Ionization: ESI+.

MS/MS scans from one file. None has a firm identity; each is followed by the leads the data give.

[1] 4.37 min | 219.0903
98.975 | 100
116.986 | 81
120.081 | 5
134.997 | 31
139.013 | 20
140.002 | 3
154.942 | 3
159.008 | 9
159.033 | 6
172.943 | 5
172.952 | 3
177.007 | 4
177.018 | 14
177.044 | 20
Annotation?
Neutral losses: C3H6 to 177.044. No formula scored well. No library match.

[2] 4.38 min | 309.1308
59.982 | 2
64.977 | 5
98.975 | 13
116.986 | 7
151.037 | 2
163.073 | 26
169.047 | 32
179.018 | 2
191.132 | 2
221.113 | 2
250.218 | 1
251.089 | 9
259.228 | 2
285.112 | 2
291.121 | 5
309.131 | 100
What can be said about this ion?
Neutral losses: H2O to 291.121, C6H10O4 to 163.073. No formula scored well. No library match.

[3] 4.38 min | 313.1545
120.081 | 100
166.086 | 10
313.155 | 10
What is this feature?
Likely Phe-Phe, NC(Cc1ccccc1)C(=O)NC(Cc1ccccc1)C(=O)O or a close isomer (C18H20N2O3, [M+H]+).
Chance of each structure for C18H20N2O3 [M+H]+: 0.87 Phe-Phe, NC(Cc1ccccc1)C(=O)NC(Cc1ccccc1)C(=O)O | 0.13 other
Peak formulas, by exact mass: 120.081 C8H10N+ | 166.086 C9H12NO2+ | 313.155 C18H21N2O3+ precursor

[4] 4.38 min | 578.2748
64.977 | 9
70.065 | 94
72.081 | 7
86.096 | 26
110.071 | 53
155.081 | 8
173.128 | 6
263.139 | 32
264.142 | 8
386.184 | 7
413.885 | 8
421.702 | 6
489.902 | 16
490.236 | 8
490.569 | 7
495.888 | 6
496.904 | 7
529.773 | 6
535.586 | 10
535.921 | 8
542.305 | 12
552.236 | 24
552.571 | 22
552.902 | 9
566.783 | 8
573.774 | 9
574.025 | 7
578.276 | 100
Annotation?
Low-mass fragments fit 173.128 C8H17N2O2+, 155.081 C7H11N2O2+, 110.071 C5H8N3+, 86.096 C5H12N+, 72.081 C4H10N+, 70.065 C4H8N+. No formula scored well. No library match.

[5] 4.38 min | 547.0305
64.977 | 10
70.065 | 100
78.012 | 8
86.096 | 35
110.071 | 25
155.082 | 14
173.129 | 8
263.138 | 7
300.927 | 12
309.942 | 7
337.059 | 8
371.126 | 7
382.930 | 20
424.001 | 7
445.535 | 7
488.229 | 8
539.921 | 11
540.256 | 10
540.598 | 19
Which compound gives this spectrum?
Low-mass fragments fit 173.129 C8H17N2O2+, 155.082 C7H11N2O2+, 110.071 C5H8N3+, 86.096 C5H12N+, 70.065 C4H8N+. No formula scored well. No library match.

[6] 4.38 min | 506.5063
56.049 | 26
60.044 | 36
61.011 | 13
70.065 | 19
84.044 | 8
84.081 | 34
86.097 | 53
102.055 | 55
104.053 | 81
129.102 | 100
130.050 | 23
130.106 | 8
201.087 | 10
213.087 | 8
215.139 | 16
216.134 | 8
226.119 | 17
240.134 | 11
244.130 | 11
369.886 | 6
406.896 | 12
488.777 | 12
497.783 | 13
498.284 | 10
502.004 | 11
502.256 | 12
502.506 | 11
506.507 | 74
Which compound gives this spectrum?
Low-mass fragments fit 130.050 C5H8NO3+, 129.102 C6H13N2O+, 102.055 C4H8NO2+, 86.097 C5H12N+, 84.081 C5H10N+, 84.044 C4H6NO+, 70.065 C4H8N+, 60.044 C2H6NO+, 56.049 C3H6N+. No formula scored well. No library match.

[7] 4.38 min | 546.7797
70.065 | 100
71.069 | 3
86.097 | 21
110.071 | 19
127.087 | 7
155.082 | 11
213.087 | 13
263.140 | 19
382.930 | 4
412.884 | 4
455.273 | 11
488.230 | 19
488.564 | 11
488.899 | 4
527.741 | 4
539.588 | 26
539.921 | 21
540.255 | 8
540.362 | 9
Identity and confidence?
Low-mass fragments fit 155.082 C7H11N2O2+, 127.087 C6H11N2O+, 110.071 C5H8N3+, 86.097 C5H12N+, 70.065 C4H8N+. No formula scored well. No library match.

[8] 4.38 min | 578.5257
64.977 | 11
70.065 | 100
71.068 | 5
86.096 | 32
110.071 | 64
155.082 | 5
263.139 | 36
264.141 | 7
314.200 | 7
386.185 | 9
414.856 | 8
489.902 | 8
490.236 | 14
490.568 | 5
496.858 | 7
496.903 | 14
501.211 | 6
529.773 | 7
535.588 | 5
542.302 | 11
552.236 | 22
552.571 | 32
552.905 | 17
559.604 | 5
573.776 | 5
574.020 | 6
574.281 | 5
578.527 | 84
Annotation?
Low-mass fragments fit 110.071 C5H8N3+, 86.096 C5H12N+, 70.065 C4H8N+. Tentative formulas, best first: C35H68N3O3+ 0.10. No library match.

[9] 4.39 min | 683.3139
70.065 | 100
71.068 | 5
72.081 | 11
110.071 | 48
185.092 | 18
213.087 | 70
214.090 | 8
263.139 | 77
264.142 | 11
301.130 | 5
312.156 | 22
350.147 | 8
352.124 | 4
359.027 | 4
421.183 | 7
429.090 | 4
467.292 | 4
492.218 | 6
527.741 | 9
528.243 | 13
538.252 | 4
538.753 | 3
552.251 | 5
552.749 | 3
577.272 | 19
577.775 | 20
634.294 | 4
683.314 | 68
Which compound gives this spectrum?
Low-mass fragments fit 110.071 C5H8N3+, 72.081 C4H10N+, 70.065 C4H8N+. No formula scored well. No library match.

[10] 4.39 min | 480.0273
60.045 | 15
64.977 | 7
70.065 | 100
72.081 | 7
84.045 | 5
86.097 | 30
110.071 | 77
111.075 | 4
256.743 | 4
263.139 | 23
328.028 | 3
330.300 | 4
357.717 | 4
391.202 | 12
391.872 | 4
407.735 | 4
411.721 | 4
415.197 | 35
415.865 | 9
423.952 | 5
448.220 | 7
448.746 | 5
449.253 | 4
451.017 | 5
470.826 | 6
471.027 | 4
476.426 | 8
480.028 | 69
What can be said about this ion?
Low-mass fragments fit 110.071 C5H8N3+, 86.097 C5H12N+, 72.081 C4H10N+, 70.065 C4H8N+, 60.045 C2H6NO+. No formula scored well. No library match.

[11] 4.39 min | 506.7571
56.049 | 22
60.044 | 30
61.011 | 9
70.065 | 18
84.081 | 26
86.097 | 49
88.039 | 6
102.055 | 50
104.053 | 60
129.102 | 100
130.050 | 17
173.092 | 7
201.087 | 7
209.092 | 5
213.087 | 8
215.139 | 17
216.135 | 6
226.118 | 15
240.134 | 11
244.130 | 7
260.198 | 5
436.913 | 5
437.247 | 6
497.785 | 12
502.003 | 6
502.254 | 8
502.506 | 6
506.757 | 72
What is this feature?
Low-mass fragments fit 173.092 C7H13N2O3+, 130.050 C5H8NO3+, 129.102 C6H13N2O+, 102.055 C4H8NO2+, 88.039 C3H6NO2+, 86.097 C5H12N+, 84.081 C5H10N+, 70.065 C4H8N+, 60.044 C2H6NO+, 56.049 C3H6N+. No formula scored well. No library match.

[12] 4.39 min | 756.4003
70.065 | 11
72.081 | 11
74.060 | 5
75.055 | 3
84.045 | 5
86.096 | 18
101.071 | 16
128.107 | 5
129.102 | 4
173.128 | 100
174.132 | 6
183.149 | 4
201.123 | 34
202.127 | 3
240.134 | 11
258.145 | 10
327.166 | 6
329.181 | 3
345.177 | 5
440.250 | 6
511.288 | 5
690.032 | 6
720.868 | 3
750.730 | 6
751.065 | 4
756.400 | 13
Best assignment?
Low-mass fragments fit 173.128 C8H17N2O2+, 101.071 C4H9N2O+, 86.096 C5H12N+, 74.060 C3H8NO+, 72.081 C4H10N+, 70.065 C4H8N+. No formula scored well. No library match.

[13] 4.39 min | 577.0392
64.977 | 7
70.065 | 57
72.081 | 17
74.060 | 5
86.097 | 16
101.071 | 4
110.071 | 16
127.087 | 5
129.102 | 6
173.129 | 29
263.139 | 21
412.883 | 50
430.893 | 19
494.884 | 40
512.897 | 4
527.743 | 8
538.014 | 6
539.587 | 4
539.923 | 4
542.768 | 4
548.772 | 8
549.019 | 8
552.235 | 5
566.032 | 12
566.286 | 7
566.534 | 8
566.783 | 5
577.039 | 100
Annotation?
Low-mass fragments fit 173.129 C8H17N2O2+, 129.102 C6H13N2O+, 127.087 C6H11N2O+, 110.071 C5H8N3+, 101.071 C4H9N2O+, 86.097 C5H12N+, 74.060 C3H8NO+, 72.081 C4H10N+, 70.065 C4H8N+. No formula scored well. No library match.

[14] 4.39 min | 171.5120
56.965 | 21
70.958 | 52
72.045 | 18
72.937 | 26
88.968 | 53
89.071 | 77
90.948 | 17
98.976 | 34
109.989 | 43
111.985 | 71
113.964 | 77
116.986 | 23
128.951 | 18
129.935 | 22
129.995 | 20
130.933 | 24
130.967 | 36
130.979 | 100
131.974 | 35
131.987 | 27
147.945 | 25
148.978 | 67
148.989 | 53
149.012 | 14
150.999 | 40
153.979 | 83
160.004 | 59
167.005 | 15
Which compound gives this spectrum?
Likely inorganic or metal-containing ion.

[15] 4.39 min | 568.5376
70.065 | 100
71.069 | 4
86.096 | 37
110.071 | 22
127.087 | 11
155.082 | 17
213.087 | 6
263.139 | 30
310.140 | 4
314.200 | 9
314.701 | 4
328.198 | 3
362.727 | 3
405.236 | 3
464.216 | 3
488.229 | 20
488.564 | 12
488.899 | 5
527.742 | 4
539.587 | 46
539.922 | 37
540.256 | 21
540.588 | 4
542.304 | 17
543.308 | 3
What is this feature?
Low-mass fragments fit 155.082 C7H11N2O2+, 127.087 C6H11N2O+, 110.071 C5H8N3+, 86.096 C5H12N+, 70.065 C4H8N+. No formula scored well. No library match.
